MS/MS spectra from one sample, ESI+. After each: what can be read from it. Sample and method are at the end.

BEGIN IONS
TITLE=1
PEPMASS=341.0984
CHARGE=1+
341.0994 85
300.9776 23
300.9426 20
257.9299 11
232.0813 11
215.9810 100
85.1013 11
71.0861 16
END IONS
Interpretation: Small ions: 85.1013 C6H13+, 71.0861 C5H11+. Retention time: 3.4 min. CE 40.

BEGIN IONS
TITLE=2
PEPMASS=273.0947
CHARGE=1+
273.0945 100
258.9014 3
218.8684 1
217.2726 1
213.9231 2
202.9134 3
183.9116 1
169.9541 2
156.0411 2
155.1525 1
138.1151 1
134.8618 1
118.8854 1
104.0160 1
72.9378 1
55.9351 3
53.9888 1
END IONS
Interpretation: Likely inorganic or metal-containing ion. This scan alone may not settle the call. Retention time: 3.4 min. CE 40.

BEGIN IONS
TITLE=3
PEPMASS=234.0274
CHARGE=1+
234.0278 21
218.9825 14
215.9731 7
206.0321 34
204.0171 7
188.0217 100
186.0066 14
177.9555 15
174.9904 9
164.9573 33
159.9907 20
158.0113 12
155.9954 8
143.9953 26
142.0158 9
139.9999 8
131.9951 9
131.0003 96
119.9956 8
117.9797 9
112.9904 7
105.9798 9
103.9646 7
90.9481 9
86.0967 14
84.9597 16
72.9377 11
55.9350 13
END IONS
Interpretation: Reads as nickel adduct ion (NiC7H14NO4+). Retention time: 3.4 min. CE 40.

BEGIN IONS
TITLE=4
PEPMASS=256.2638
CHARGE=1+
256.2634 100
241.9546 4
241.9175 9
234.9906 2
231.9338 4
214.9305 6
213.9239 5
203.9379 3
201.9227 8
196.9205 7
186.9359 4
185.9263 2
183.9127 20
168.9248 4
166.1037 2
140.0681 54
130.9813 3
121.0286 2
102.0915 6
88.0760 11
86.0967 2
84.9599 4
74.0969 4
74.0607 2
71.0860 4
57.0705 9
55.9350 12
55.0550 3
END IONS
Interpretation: Ion C16H34NO+, likely [M+H]+ of C16H33NO; structure open. Retention time: 3.4 min. CE 40.

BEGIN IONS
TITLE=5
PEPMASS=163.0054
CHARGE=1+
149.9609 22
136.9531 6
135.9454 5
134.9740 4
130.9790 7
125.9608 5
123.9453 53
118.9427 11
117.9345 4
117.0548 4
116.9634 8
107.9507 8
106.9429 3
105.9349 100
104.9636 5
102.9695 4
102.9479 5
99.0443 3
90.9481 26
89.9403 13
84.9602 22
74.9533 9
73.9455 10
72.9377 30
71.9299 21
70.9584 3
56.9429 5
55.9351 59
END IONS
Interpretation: Likely inorganic or metal-containing ion. The spectrum may be mixed. Retention time: 3.4 min. CE 40.

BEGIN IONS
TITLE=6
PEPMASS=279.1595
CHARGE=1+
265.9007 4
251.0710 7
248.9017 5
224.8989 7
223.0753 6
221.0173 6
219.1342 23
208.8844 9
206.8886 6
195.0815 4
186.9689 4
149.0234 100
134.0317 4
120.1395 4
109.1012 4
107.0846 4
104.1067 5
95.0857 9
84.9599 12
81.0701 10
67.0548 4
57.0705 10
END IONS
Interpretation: Ion C16H23O4+, likely [M+H]+ of C16H22O4; structure open. Likely class: Benzene and substituted derivatives. Retention time: 3.4 min. CE 40.
Structure candidates for C16H22O4 [M+H]+, most likely first: Dibutyl phthalate, CCCCOC(=O)c1ccccc1C(=O)OCCCC: 0.39; Diisobutyl phthalate, CC(C)COC(=O)c1ccccc1C(=O)OCC(C)C: 0.07; Octyl hydrogen phthalate, CCCCCCCCOC(=O)c1ccccc1C(=O)O: 0.03; something else: 0.51
Peak formulas, by exact mass: 57.0705 C4H9+; 81.0701 C6H9+; 95.0857 C7H11+; 109.1012 C8H13+; 149.0234 C8H5O3+

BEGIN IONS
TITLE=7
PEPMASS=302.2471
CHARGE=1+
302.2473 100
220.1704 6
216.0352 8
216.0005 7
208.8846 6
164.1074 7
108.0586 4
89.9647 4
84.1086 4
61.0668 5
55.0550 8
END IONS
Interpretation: The ion is C20H32NO+. This scan alone may not settle the call. Retention time: 3.4 min. CE 40.

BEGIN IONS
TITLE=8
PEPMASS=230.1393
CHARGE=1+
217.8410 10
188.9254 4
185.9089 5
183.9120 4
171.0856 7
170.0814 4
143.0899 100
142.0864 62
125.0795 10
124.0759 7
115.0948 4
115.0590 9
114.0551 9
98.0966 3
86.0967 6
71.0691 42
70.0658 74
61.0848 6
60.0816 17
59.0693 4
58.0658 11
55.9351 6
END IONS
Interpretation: Small ions: 142.0864 C7H12NO2+, 124.0759 C7H10NO+, 114.0551 C5H8NO2+, 86.0967 C5H12N+, 70.0658 C4H8N+, 60.0816 C3H10N+, 58.0658 C3H8N+. The spectrum may be mixed. Retention time: 3.4 min. CE 40.

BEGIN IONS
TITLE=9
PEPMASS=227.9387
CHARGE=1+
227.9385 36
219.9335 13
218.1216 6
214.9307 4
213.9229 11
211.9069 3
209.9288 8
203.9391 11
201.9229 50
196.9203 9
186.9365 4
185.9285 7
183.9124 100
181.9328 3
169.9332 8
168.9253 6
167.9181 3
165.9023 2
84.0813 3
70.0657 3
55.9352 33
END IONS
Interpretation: Likely inorganic or metal-containing ion. Retention time: 3.4 min. CE 40.

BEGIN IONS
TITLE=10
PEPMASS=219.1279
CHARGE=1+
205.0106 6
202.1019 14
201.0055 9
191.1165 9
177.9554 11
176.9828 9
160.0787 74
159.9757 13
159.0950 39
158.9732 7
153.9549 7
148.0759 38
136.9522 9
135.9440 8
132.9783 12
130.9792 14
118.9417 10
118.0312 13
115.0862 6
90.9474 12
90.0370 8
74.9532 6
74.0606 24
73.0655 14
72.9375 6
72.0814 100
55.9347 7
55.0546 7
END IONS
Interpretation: Best ion formula, uncertain: C8H19N4OS+. The call may need more than this one scan. The spectrum may be mixed. Retention time: 3.4 min. CE 40.
Peak formulas, by exact mass: 55.0546 C4H7+; 72.0814 C4H10N+; 73.0655 C4H9O+; 74.0606 C3H8NO+; 90.0370 C3H8NS+; 115.0862 C5H11N2O+; 159.0950 C7H15N2S+ loss of CH4N2O; 160.0787 C7H14NOS+ loss of CH5N3; 202.1019 C8H16N3OS+ loss of NH3

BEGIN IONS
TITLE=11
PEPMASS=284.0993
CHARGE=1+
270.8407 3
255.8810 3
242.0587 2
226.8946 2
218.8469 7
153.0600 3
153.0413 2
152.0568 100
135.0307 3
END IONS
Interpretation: Ion C10H14N5O5+, likely [M+H]+ of C10H13N5O5; structure open. This ion alone may not settle the call. Retention time: 3.4 min. CE 40.
Peak formulas, by exact mass: 152.0568 C5H6N5O+

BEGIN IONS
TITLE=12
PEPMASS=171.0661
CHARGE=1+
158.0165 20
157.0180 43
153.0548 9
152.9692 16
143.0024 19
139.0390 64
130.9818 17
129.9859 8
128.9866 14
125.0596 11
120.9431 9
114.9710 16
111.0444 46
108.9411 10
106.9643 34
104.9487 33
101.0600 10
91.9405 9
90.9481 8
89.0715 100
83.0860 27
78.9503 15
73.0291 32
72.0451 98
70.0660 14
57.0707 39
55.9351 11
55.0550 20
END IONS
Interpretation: Neutral losses: C2H4O2 to 111.0444. Small ions: 153.0548 C8H9O3+, 111.0444 C6H7O2+, 101.0600 C5H9O2+, 89.0715 C3H9N2O+, 83.0860 C6H11+, 73.0291 C3H5O2+, 57.0707 C4H9+, 55.0550 C4H7+. The spectrum may be mixed. Retention time: 3.4 min. CE 40.

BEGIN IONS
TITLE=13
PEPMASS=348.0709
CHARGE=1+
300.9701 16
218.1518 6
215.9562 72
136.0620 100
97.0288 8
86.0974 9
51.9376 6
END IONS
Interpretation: Tentatively adenosine 5'-monophosphate, Nc1ncnc2c1ncn2C1OC(COP(=O)(O)O)C(O)C1O or a related isomer (C10H14N5O7P, [M+H]+). This scan alone may not settle the call. Retention time: 3.4 min. CE 40.
Structure candidates for C10H14N5O7P [M+H]+, most likely first: adenosine 5'-monophosphate, Nc1ncnc2c1ncn2C1OC(COP(=O)(O)O)C(O)C1O: 0.43; 2'-Adenylic acid, Nc1ncnc2c1ncn2C1OC(CO)C(O)C1OP(=O)(O)O: 0.05; 3'-AMP, Nc1ncnc2c1ncn2C1OC(CO)C(OP(=O)(O)O)C1O: 0.03; something else: 0.49
Peak formulas, by exact mass: 86.0974 C5H12N+; 97.0288 C5H5O2+; 136.0620 C5H6N5+

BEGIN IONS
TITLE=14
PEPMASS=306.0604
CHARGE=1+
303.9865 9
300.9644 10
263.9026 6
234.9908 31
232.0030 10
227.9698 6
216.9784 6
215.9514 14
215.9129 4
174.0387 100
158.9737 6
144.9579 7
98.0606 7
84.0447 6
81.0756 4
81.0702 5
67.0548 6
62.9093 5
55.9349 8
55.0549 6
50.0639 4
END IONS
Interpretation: Small ions: 98.0606 C5H8NO+, 84.0447 C4H6NO+, 81.0702 C6H9+, 67.0548 C5H7+, 55.0549 C4H7+. The spectrum may be mixed. Retention time: 3.4 min. CE 40.

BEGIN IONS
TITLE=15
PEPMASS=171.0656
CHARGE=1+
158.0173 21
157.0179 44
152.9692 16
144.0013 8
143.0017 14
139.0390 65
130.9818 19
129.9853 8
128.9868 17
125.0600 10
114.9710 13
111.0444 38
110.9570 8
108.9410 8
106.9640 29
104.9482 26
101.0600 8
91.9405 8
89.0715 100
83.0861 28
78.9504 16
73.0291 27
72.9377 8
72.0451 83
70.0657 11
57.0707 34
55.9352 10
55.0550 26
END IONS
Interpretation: Neutral losses: CH4O to 139.0390, C2H4O2 to 111.0444. Small ions: 125.0600 C7H9O2+, 111.0444 C6H7O2+, 101.0600 C5H9O2+, 89.0715 C3H9N2O+, 83.0861 C6H11+, 73.0291 C3H5O2+, 57.0707 C4H9+, 55.0550 C4H7+. The spectrum may be mixed. Retention time: 3.4 min. CE 40.

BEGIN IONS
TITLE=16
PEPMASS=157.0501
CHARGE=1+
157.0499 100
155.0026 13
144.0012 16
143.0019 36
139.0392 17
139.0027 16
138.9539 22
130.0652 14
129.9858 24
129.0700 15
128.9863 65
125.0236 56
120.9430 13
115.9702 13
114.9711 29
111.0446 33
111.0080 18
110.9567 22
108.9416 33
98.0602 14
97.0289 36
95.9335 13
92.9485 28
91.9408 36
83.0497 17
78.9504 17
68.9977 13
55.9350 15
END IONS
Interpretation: Neutral losses: CH4O to 125.0236, CH2O2 to 111.0446, C2H4O2 to 97.0289. Small ions: 139.0392 C7H7O3+, 125.0236 C6H5O3+, 111.0446 C6H7O2+, 111.0080 C5H3O3+, 97.0289 C5H5O2+, 83.0497 C5H7O+. The spectrum may be mixed. Retention time: 3.4 min. CE 40.

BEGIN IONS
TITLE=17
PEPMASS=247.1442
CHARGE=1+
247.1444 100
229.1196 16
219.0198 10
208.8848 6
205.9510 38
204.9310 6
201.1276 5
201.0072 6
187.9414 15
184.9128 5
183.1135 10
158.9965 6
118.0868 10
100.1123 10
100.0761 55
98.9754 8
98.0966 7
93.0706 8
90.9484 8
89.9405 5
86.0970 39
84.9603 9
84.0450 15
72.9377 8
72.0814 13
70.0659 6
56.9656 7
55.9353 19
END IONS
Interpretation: Small ions: 100.1123 C6H14N+, 100.0761 C5H10NO+, 98.0966 C6H12N+, 93.0706 C7H9+, 86.0970 C5H12N+, 84.0450 C4H6NO+, 72.0814 C4H10N+, 70.0659 C4H8N+. The spectrum may be mixed. Retention time: 3.5 min. CE 40.

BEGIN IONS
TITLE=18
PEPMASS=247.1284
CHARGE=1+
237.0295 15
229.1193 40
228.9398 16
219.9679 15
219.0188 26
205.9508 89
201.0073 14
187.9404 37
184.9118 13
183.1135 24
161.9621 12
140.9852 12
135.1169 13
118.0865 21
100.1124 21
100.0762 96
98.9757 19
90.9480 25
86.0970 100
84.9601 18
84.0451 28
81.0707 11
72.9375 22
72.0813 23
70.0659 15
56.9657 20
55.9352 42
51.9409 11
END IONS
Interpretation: Neutral losses: H2O to 229.1193. Small ions: 135.1169 C10H15+, 118.0865 C5H12NO2+, 100.1124 C6H14N+, 100.0762 C5H10NO+, 86.0970 C5H12N+, 84.0451 C4H6NO+, 81.0707 C6H9+, 72.0813 C4H10N+, 70.0659 C4H8N+. The spectrum may be mixed. Retention time: 3.5 min. CE 40.

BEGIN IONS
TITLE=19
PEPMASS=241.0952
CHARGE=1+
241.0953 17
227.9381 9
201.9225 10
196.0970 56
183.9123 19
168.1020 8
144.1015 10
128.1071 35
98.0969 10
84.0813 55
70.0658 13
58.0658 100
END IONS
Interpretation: Small ions: 98.0969 C6H12N+, 84.0813 C5H10N+, 70.0658 C4H8N+, 58.0658 C3H8N+. Tentative formulas, best first: C12H14N2NaO2+ 0.10. The spectrum may be mixed. Retention time: 3.5 min. CE 40.

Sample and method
Source: Triticum aestivum
MS platform: Thermo Q Exactive HF-X Orbitrap
Material: grain
Method: positive polarity, C18
Extract: 80% methanol
Strain: Zhoumai 22
Sample: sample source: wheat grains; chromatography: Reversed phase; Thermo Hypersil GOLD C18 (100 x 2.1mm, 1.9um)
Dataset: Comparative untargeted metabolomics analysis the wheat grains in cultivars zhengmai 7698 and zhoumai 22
